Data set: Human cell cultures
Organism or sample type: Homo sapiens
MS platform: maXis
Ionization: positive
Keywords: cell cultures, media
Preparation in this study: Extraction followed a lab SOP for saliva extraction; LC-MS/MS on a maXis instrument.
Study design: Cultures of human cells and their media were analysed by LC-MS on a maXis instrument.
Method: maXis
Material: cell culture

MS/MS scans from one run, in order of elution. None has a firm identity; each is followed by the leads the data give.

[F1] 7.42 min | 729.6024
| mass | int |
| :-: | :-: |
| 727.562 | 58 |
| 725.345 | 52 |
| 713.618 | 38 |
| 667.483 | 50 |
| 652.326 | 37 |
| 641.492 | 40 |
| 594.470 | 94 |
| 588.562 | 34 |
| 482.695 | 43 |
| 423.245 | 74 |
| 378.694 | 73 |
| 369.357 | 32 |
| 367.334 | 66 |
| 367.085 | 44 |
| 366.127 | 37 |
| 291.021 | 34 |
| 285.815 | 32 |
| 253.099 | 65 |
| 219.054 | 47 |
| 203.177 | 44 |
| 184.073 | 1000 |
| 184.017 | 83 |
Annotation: Ion formula probably C41H82N2O6P+. A better scan would help confirm this.
Fragment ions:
  203.177: C10H23N2O2+
  184.073: C5H15NO4P+
  184.017: C7H7NO3P+

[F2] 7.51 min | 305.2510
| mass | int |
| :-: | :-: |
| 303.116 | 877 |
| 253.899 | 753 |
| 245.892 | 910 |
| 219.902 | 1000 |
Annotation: The ion is C18H34NaO2+. This ion alone may not settle the call.

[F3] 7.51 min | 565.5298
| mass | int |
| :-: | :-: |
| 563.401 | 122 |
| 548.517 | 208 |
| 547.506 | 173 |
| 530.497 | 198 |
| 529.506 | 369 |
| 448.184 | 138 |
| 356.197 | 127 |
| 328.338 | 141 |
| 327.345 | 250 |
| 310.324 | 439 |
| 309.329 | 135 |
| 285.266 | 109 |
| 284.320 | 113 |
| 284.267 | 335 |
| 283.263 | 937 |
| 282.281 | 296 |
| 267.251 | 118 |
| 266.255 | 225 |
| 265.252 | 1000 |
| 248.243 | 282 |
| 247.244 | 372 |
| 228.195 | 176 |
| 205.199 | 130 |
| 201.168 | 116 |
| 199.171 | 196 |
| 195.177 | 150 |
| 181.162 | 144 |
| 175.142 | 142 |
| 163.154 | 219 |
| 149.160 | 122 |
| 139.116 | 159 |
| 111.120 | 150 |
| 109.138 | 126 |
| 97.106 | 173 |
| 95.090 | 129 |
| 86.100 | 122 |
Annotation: Ion formula probably C36H69O4+. A better scan would help confirm this.

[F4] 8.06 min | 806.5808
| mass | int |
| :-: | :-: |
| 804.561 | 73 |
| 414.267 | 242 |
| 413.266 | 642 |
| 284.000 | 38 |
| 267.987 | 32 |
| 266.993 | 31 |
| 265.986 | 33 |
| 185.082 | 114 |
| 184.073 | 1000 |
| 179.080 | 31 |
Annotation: A weak lead: PC 38:6, C46H81NO8P, [M]+.
Fragment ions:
  185.082: C9H13O4+
  184.073: C5H15NO4P+

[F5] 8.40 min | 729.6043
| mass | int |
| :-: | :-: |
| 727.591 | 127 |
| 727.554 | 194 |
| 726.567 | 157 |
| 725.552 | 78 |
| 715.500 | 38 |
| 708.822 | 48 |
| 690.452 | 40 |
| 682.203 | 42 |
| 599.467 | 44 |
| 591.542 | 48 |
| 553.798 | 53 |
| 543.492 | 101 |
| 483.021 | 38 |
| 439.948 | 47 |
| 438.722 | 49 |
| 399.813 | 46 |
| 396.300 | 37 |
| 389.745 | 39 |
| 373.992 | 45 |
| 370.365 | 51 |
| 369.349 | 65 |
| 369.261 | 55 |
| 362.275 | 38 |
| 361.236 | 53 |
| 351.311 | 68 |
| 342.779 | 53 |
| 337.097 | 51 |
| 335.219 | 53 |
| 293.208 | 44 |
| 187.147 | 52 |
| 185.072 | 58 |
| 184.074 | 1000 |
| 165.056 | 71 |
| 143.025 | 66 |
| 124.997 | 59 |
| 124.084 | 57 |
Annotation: C41H82N2O6P+; most likely C41H81N2O6P as [M+H]+. No structure assigned. A better scan would help confirm this.
Fragment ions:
  543.492: C33H68O3P+ (C8H14N2O3 lost)
  369.349: C22H45N2O2+
  187.147: C14H19+
  184.074: C5H15NO4P+
  165.056: C9H9O3+
  124.997: C4HN2O3+

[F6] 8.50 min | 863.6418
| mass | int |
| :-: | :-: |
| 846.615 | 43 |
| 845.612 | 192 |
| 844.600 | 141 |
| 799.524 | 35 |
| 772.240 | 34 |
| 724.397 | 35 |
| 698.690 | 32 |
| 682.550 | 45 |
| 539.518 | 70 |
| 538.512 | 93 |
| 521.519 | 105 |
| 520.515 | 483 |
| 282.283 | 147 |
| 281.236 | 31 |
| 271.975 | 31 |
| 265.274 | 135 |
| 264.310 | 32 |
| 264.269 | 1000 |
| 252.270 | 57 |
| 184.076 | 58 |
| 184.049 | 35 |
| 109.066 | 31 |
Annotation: Likely the lipid Hex2Cer 34:1;O2 (C46H87NO13, [M+H]+). What was isolated is the M+1 isotope of that ion.

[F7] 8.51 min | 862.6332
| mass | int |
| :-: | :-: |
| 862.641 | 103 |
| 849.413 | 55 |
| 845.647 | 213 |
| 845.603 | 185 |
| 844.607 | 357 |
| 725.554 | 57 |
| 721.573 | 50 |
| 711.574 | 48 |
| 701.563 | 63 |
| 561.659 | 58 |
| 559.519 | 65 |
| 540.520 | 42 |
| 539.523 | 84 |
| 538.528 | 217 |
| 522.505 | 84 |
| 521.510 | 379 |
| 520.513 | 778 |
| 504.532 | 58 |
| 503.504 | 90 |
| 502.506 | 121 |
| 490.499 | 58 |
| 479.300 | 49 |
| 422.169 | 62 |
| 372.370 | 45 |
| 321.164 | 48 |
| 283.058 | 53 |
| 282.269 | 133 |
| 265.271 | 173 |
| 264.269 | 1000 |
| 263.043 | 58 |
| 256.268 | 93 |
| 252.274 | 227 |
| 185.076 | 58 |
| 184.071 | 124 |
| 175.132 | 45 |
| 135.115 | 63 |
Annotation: Likely the lipid Hex2Cer 34:1;O2 (C46H87NO13, [M+H]+).
Fragment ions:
  845.603: C46H85O13+ (NH3 lost)
  725.554: C42H77O9+ (C4H11NO4 lost)
  711.574: C42H79O8+ (C4H9NO5 lost)
  701.563: C40H77O9+ (C6H11NO4 lost)
  520.513: C34H66NO2+
  502.506: C34H64NO+
  490.499: C33H64NO+
  422.169: C17H28NO11+
  321.164: C25H21+
  264.269: C18H34N+
  263.043: C9H11O9+
  175.132: C9H19O3+

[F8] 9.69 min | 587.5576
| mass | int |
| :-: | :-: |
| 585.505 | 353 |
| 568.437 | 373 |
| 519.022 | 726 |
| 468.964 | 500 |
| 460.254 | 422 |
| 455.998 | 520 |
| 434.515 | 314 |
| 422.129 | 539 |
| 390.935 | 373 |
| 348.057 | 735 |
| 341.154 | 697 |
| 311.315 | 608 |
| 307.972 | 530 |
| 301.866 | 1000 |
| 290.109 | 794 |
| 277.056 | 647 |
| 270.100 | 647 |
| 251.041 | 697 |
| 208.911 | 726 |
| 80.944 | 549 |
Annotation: The ion is C36H72N2NaO2+. This ion alone may not settle the call.

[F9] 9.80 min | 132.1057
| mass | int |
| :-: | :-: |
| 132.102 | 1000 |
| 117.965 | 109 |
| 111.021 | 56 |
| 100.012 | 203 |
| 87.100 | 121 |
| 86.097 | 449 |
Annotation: C6H14NO2+; most likely C6H13NO2 as [M+H]+. No structure assigned.
